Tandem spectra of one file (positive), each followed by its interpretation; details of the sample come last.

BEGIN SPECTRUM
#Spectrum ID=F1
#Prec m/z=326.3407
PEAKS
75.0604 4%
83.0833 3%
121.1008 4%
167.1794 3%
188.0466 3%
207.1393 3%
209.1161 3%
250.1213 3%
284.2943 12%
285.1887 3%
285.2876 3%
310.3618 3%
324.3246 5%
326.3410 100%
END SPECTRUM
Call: Ion formula probably C21H44NO+. Retention time: 507 s.

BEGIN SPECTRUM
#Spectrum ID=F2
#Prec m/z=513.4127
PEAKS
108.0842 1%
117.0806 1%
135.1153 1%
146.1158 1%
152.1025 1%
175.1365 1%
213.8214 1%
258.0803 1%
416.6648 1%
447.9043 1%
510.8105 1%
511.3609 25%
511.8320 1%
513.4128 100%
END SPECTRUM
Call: Ion formula C28H58NaO6+; adduct and structure open. Another ion of the same compound would help confirm this. Retention time: 511 s.

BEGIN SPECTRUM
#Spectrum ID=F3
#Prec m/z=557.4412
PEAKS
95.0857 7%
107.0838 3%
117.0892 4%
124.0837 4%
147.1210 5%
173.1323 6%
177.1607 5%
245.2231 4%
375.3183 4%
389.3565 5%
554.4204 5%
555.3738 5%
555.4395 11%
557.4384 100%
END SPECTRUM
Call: Ion formula probably C30H62NaO7+. Another ion of the same compound would help confirm this. Retention time: 511 s.

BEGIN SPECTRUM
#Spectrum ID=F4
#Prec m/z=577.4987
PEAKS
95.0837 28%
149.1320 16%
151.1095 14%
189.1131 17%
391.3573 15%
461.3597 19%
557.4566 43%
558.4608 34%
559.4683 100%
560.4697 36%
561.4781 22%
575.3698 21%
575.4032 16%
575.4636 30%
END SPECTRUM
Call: Small ions: 149.1320 C11H17+. No formula scored well. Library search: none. Retention time: 512 s.

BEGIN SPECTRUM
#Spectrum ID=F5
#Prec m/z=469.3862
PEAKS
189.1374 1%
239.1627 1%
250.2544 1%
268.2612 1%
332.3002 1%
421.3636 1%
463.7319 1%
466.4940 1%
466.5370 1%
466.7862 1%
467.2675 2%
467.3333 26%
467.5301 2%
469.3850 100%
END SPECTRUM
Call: Ion formula probably C26H54NaO5+. Another ion of the same compound would help confirm this. Retention time: 512 s.

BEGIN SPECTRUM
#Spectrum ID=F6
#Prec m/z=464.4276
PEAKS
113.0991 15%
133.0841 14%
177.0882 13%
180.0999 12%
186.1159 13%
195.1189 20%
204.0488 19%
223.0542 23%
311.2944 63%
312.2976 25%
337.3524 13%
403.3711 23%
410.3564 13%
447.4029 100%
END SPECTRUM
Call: Ion formula probably C26H58NO5+. This scan alone may not settle the call. Much of the strong signal is not assigned to this ion. Retention time: 513 s.

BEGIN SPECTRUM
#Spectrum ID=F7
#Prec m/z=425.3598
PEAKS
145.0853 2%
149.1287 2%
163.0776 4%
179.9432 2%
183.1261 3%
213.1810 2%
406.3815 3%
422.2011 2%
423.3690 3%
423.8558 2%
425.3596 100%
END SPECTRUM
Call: Ion formula probably C26H49O4+. This scan alone may not settle the call. Retention time: 514 s.

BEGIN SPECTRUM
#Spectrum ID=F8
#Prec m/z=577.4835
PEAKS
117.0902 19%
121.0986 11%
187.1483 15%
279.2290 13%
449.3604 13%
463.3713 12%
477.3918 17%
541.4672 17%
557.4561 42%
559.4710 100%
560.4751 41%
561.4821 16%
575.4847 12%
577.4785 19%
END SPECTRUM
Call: Ion formula C36H65O5+; adduct and structure open. This scan alone may not settle the call. Confidence 0.90. Retention time: 514 s.
Peaks:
  577.4785: precursor
  559.4710: C36H63O4+ (H2O lost)
  477.3918: C30H53O4+
  449.3604: C28H49O4+
  187.1483: C14H19+
  117.0902: C6H13O2+

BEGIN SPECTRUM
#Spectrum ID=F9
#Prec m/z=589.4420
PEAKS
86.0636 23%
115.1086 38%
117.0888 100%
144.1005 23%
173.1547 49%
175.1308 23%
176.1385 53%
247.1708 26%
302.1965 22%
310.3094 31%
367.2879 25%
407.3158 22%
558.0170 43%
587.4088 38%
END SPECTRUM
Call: Ion formula probably C36H61O6+. This scan alone may not settle the call. Much of the strong signal is not assigned to this ion. Retention time: 515 s.

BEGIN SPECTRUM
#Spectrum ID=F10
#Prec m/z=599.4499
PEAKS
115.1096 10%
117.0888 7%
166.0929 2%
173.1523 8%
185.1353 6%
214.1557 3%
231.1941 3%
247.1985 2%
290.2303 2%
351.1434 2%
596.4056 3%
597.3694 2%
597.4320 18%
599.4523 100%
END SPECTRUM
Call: Ion formula probably C32H64NaO8+. This scan alone may not settle the call. Retention time: 520 s.

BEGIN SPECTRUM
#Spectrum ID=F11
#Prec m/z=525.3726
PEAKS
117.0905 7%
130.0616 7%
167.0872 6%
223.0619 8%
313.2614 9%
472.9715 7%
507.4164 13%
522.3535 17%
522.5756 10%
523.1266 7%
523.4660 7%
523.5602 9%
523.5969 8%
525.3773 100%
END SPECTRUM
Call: Ion formula probably C28H54NaO7+. Another ion of the same compound would help confirm this. Retention time: 520 s.

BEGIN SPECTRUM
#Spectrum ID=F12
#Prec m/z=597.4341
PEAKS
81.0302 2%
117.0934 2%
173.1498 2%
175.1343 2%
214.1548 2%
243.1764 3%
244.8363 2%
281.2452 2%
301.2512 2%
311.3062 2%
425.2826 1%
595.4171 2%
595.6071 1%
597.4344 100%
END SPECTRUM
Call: Ion formula probably C32H62NaO8+. Another ion of the same compound would help confirm this. Retention time: 521 s.

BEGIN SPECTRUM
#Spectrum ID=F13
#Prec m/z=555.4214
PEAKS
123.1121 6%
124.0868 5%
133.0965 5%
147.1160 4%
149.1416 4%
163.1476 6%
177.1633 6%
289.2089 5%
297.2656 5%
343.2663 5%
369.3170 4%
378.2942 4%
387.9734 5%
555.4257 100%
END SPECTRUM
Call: Ion formula C30H60NaO7+; adduct and structure open. This scan alone may not settle the call. Retention time: 521 s.

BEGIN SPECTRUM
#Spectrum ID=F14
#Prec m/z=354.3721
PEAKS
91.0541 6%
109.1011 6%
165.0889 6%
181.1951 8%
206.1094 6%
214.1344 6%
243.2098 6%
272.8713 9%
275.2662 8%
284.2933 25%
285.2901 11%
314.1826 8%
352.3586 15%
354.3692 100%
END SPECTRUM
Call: Small ions: 109.1011 C8H13+, 91.0541 C7H7+. Commonly read as 91.0541 (benzyl or tropylium), though other structures fit. No formula scored well. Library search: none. Retention time: 521 s.

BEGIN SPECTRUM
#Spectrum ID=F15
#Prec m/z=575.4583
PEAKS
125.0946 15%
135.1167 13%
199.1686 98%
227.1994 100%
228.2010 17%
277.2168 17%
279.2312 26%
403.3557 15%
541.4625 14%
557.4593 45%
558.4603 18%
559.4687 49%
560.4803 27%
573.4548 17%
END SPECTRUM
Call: Small ions: 135.1167 C10H15+. No formula scored well. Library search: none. Retention time: 522 s.

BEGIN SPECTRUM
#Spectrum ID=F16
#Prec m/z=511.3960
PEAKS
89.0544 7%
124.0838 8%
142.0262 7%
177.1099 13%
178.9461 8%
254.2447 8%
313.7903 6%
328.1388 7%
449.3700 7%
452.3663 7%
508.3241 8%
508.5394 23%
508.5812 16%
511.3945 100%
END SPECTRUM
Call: Ion formula probably C28H56NaO6+. This scan alone may not settle the call. Retention time: 522 s.

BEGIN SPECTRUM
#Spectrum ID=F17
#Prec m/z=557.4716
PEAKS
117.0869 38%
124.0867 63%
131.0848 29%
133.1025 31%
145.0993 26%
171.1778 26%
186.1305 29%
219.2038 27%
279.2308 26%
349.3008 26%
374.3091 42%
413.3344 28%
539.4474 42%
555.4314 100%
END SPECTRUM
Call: Small ions: 131.0848 C10H11+. No formula scored well. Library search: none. Retention time: 523 s.

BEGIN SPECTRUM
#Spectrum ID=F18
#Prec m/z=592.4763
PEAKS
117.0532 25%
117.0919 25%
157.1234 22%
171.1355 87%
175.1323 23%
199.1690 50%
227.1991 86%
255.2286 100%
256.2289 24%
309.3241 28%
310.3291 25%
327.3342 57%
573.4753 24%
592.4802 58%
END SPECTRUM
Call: Ion formula probably C32H66NO8+. This scan alone may not settle the call. Retention time: 523 s.

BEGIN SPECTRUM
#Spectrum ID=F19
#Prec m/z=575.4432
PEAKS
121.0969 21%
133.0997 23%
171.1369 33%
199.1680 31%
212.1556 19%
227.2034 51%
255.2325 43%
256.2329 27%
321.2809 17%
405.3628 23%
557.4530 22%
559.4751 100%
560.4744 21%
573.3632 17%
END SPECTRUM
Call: Small ions: 121.0969 C4H13N2O2+. No formula scored well. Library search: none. Retention time: 523 s.

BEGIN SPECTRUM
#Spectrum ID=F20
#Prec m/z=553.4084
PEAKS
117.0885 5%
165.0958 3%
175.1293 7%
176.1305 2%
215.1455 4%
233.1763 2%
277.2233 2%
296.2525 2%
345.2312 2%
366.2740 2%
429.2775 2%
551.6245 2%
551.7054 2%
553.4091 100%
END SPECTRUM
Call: Ion formula probably C30H58NaO7+. Another ion of the same compound would help confirm this. Retention time: 525 s.

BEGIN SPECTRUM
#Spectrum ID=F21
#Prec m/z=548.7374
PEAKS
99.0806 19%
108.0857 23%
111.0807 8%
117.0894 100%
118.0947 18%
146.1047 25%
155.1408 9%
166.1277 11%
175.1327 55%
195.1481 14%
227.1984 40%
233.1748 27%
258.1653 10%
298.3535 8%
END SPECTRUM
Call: Small ions: 111.0807 C7H11O+, 99.0806 C6H11O+. No formula scored well. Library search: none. Retention time: 525 s.

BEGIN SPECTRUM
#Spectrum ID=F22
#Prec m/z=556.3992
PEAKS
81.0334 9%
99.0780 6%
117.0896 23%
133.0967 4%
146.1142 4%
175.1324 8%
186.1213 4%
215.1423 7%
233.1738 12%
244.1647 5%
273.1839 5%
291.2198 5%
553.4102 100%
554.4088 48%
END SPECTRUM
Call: Ion formula probably C34H54NO5+. This scan alone may not settle the call. Much of the strong signal is not assigned to this ion. Retention time: 527 s.

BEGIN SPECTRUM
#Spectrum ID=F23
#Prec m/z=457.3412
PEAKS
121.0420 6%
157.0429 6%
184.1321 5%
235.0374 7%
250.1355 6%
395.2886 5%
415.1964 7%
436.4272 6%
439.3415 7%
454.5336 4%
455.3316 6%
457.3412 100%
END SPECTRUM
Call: Ion formula probably C28H45N2O3+. This scan alone may not settle the call. Retention time: 529 s.

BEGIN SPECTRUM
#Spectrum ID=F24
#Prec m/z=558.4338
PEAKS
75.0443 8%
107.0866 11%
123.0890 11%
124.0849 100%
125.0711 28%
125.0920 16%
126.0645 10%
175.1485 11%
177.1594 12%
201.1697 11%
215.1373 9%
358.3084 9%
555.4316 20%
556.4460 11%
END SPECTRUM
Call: Small ions: 125.0711 C6H9N2O+, 75.0443 C3H7O2+. No formula scored well. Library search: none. Retention time: 532 s.

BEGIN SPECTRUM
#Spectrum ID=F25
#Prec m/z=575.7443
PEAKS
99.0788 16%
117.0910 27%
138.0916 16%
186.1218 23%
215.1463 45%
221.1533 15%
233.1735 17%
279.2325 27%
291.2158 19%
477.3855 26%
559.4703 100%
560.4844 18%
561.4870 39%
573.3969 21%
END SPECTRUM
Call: Small ions: 138.0916 C8H12NO+, 117.0910 C6H13O2+. No formula scored well. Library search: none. Retention time: 535 s.

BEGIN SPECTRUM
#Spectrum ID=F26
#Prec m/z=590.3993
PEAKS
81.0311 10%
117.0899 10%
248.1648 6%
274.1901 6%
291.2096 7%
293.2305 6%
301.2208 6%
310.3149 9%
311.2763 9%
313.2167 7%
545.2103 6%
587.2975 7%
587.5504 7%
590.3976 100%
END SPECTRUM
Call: Ion formula probably C32H57NNaO7+. Another ion of the same compound would help confirm this. Retention time: 538 s.

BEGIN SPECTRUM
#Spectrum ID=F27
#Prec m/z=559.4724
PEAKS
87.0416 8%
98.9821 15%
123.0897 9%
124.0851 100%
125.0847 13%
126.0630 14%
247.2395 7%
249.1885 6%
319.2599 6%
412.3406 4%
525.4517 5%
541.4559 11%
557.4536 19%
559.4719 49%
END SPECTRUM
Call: Ion formula probably C36H63O4+. This scan alone may not settle the call. Much of the strong signal is not assigned to this ion. Retention time: 539 s.

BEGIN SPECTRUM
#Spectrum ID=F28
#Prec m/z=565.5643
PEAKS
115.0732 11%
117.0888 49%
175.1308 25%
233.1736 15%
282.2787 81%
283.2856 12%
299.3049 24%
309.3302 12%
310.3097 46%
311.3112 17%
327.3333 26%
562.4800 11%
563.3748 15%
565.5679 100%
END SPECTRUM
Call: Ion formula probably C36H73N2O2+. This scan alone may not settle the call. Retention time: 541 s.

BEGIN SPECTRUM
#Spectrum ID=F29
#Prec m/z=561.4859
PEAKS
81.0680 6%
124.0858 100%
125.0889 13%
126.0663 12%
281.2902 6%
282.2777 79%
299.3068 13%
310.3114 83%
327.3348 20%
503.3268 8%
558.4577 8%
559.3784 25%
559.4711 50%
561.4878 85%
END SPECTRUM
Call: Ion formula probably C36H65O4+. This scan alone may not settle the call. Much of the strong signal is not assigned to this ion. Retention time: 545 s.

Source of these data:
Source: Homo sapiens
Instrument: maXis
Study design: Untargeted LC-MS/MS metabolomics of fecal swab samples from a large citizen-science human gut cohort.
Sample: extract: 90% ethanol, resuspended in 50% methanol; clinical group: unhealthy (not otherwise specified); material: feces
Data set: AmericanGut3K dataset
MassIVE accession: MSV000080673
